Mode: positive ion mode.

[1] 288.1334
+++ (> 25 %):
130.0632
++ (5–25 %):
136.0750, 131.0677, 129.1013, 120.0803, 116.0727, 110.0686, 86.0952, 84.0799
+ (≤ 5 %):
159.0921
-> Ion formula probably C15H18N3O3+. A better scan would help confirm this. It comes off at 2.1 min.
Peaks:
- 84.0799: C5H10N+
- 86.0952: C5H12N+
- 129.1013: C6H13N2O+
- 130.0632: C9H8N+
- 136.0750: C8H10NO+

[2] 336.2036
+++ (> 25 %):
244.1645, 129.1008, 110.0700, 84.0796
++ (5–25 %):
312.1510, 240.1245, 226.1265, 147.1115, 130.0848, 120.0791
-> Fragments with one fitting formula: 84.0796 C5H10N+. Possible markers: 84.0796 (lysine or pipecolate immonium). It comes off at 2.1 min.

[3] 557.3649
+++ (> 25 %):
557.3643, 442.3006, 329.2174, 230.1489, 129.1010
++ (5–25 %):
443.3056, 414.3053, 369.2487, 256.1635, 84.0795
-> Tentatively CCC(C)C(NC(=O)C(NC(=O)C(CCCCN)NC(=O)C(N)C(C)O)C(C)C)C(=O)N1CCCC1C(=O)O or a related isomer (C26H48N6O7, [M+H]+). It comes off at 2.1 min.
Peaks:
- 84.0795: C5H10N+
- 129.1010: C6H13N2O+
- 230.1489: C10H20N3O3+
- 256.1635: C12H22N3O3+
- 442.3006: C21H40N5O5+
- 557.3643: C26H49N6O7+ precursor
Candidates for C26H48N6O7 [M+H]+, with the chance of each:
- CCC(C)C(NC(=O)C(NC(=O)C(CCCCN)NC(=O)C(N)C(C)O)C(C)C)C(=O)N1CCCC1C(=O)O, p=0.16
- something else, p=0.84

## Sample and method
Source given for the study: Homo sapiens
MS platform: maXis
Preparation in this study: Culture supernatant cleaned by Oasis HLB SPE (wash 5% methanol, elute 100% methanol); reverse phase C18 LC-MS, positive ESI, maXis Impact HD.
Sample: medium: brain heart infusion broth; setting: anaerobic; extract: SPE, 100% methanol elution; strain: Veillonella sp. AS16; material: culture supernatant; method: C18 reverse phase, positive ESI, maXis Impact HD
Study: HMP cultures full set
